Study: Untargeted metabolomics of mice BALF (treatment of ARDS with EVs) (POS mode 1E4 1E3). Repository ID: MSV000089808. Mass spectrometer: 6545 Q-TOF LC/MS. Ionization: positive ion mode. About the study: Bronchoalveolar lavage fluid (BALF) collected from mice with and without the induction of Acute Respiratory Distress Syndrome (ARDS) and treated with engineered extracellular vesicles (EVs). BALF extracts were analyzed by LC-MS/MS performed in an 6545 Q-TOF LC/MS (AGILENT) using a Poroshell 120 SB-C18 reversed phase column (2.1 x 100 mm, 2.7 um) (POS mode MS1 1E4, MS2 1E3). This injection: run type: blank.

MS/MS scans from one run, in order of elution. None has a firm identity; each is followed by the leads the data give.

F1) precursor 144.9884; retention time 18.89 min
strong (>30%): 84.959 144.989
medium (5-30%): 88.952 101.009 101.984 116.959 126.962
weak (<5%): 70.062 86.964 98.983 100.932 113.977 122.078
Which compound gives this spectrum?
Reads as inorganic or metal-containing ion. (p = 0.80)

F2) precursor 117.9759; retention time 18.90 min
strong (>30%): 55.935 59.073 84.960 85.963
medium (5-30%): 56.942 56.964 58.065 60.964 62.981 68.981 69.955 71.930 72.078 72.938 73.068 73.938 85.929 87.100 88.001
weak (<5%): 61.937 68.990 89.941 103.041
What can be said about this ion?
Reads as inorganic or metal-containing ion. (p = 0.80)

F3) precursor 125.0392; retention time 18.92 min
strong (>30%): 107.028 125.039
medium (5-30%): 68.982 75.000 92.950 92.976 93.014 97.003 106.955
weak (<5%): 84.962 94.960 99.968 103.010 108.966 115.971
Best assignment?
Likely aluminium adduct ion: AlC2H10O4+. (p = 0.79)

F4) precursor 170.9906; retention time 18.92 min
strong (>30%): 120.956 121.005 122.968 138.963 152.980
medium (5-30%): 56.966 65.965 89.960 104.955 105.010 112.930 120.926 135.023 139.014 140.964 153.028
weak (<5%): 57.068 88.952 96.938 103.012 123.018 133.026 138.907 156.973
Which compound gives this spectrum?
Reads as inorganic or metal-containing ion. (p = 0.80)

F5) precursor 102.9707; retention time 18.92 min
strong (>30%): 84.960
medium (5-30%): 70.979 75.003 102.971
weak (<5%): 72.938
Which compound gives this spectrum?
Reads as inorganic or metal-containing ion. (p = 0.80)

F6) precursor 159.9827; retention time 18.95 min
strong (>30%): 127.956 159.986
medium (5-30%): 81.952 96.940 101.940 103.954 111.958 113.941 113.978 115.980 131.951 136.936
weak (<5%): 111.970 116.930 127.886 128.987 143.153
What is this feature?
Reads as inorganic or metal-containing ion. (p = 0.80)

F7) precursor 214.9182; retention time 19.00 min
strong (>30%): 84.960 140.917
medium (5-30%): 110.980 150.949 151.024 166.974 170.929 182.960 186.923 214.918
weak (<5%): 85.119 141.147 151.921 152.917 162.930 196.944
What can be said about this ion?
Reads as inorganic or metal-containing ion. (p = 0.80)

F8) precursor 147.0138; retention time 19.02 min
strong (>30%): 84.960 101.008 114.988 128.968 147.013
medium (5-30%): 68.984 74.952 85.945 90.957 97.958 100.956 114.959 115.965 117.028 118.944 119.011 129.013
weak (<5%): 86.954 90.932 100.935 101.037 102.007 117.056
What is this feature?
Reads as inorganic or metal-containing ion. (p = 0.80)

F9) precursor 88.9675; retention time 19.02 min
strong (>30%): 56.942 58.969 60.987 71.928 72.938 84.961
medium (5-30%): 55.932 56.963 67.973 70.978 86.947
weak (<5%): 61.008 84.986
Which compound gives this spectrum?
Reads as inorganic or metal-containing ion. (p = 0.80)

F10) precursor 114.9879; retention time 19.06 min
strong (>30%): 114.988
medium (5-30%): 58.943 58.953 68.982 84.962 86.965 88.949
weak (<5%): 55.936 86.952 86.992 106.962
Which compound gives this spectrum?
Reads as inorganic or metal-containing ion. (p = 0.80)

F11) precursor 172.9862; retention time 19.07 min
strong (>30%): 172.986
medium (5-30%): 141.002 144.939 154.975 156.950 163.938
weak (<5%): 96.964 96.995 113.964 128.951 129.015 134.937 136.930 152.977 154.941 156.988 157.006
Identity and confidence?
Reads as inorganic or metal-containing ion. This scan alone may not settle the call. (p = 0.78)

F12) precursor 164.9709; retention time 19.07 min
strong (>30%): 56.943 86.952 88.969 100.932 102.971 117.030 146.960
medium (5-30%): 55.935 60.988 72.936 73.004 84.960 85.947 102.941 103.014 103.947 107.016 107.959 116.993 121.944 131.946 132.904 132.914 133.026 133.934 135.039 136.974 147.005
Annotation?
Reads as inorganic or metal-containing ion. (p = 0.80)

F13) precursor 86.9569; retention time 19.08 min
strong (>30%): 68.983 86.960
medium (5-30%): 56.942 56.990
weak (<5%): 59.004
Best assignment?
Reads as inorganic or metal-containing ion. This scan alone may not settle the call. (p = 0.78)

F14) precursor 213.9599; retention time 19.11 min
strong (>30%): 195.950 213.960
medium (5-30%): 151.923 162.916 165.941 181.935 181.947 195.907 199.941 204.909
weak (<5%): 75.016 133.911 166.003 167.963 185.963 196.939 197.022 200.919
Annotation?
Reads as inorganic or metal-containing ion. (p = 0.80)

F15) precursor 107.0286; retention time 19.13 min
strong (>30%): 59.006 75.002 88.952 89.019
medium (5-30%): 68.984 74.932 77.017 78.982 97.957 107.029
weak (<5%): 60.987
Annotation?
Losses from the precursor: H2O to 89.019, CH2O to 77.017, CH4O to 75.002.
